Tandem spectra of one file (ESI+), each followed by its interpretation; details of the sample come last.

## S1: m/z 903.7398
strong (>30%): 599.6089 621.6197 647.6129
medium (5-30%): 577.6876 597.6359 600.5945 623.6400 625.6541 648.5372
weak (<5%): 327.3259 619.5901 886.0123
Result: C57H100NaO6+; most likely C57H100O6 as [M+Na]+. No structure assigned. Likely class: Glycerolipids. This scan alone may not settle the call. Retention time: 27.6 min.
Peak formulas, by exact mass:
647.6129 = C46H79O+
599.6089 = C40H80NaO+

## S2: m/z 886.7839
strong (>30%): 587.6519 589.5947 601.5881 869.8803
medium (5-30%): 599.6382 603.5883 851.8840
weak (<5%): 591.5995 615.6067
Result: Best ion formula, uncertain: C56H104NO6+. Retention time: 27.5 min.

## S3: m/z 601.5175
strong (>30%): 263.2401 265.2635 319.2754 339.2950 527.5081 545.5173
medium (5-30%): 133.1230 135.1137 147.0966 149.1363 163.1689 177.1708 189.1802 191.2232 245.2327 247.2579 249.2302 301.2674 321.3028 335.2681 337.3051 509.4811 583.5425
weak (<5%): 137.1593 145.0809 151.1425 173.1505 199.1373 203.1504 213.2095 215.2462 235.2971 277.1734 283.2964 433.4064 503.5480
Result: Best ion formula, uncertain: C39H69O4+. Retention time: 27.8 min.

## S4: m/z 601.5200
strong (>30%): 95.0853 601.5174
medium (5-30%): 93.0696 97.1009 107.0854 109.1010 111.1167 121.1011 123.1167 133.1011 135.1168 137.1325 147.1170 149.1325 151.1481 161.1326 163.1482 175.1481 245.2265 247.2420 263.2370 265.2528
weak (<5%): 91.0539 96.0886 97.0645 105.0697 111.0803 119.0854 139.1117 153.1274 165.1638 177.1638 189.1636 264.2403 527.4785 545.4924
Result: C39H69O4+; most likely C39H70O5 as [M+H-H2O]+. No structure assigned. Retention time: 27.4 min.
Peak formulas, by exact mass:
601.5174 = precursor
545.4924 = C36H65O3+ (loss of C3H4O)
265.2528 = C18H33O+
263.2370 = C18H31O+
247.2420 = C18H31+
245.2265 = C18H29+
189.1636 = C14H21+
177.1638 = C13H21+
175.1481 = C13H19+
165.1638 = C12H21+
163.1482 = C12H19+
161.1326 = C12H17+
153.1274 = C10H17O+
151.1481 = C11H19+
149.1325 = C11H17+
147.1170 = C11H15+
139.1117 = C9H15O+
137.1325 = C10H17+
135.1168 = C10H15+
133.1011 = C10H13+
123.1167 = C9H15+
121.1011 = C9H13+
119.0854 = C9H11+
111.1167 = C8H15+
111.0803 = C7H11O+
109.1010 = C8H13+
107.0854 = C8H11+
105.0697 = C8H9+
97.1009 = C7H13+
97.0645 = C6H9O+
95.0853 = C7H11+
93.0696 = C7H9+
91.0539 = C7H7+

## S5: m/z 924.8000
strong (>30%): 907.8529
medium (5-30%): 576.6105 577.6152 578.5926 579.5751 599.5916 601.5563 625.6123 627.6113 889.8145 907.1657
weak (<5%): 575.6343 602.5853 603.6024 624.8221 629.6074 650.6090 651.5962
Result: Best ion formula, uncertain: C59H106NO6+. Some main peaks are unassigned, so the spectrum may be mixed. Retention time: 27.4 min.

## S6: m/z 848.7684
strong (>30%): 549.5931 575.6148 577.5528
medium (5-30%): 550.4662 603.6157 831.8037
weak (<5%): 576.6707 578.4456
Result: Best ion formula, uncertain: C53H102NO6+. This scan alone may not settle the call. Retention time: 27.7 min.

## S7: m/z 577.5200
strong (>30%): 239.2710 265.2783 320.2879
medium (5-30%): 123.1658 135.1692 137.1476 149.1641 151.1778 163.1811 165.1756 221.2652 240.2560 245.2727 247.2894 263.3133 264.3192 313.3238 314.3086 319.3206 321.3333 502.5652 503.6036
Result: Composition C37H69O4+; not identified further. This scan alone may not settle the call. Retention time: 27.8 min.

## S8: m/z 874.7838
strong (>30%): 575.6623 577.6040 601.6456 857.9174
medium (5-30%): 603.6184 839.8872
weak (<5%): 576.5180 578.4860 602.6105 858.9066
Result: Best ion formula, uncertain: C55H104NO6+. Retention time: 27.7 min.

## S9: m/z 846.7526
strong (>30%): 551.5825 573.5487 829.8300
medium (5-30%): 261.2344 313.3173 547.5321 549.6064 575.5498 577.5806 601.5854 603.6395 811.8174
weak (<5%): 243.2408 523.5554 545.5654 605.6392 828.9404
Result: Composition C53H100NO6+; not identified further. This scan alone may not settle the call. Retention time: 27.5 min.

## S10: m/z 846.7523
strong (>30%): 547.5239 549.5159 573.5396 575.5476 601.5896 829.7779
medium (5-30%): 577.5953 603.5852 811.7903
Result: Composition C53H100NO6+; not identified further. This scan alone may not settle the call. Retention time: 27.3 min.

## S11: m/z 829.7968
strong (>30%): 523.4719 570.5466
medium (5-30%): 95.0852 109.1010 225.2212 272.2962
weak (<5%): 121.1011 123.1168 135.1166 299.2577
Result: Fragments with one fitting formula: 109.1010 C8H13+, 95.0852 C7H11+. No confident formula. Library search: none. Retention time: 27.6 min.

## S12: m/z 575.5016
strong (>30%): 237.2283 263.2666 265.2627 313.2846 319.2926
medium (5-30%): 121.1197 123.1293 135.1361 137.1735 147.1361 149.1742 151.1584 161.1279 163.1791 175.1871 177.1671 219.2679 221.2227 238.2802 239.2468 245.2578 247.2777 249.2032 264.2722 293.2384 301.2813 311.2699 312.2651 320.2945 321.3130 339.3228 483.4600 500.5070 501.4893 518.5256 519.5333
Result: Composition C37H67O4+; not identified further. This scan alone may not settle the call. Retention time: 27.3 min.

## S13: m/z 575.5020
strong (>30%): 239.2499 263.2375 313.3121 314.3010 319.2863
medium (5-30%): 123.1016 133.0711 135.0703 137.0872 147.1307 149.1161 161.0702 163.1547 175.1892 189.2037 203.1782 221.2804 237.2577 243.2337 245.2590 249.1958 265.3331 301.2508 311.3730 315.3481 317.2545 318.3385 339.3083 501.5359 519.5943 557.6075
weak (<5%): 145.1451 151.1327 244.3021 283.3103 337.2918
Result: Best ion formula, uncertain: C37H67O4+. Retention time: 27.4 min.

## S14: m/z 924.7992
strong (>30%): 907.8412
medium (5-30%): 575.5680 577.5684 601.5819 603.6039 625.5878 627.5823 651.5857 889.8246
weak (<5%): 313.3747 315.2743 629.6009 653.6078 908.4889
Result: Best ion formula, uncertain: C59H106NO6+. Some main peaks are unassigned, so the spectrum may be mixed. Retention time: 27.5 min.

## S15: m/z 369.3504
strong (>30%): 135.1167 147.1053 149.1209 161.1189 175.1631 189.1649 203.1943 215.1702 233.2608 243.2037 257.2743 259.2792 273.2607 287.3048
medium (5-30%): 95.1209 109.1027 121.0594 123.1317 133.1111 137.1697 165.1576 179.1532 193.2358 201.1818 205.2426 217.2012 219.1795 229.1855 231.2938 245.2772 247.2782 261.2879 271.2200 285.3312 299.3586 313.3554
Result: Best ion formula, uncertain: C27H45+. This scan alone may not settle the call. Some main peaks are unassigned, so the spectrum may be mixed. Retention time: 27.7 min.

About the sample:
Organism or sample type: Homo sapiens
MS platform: LTQ Velos ETD
Sample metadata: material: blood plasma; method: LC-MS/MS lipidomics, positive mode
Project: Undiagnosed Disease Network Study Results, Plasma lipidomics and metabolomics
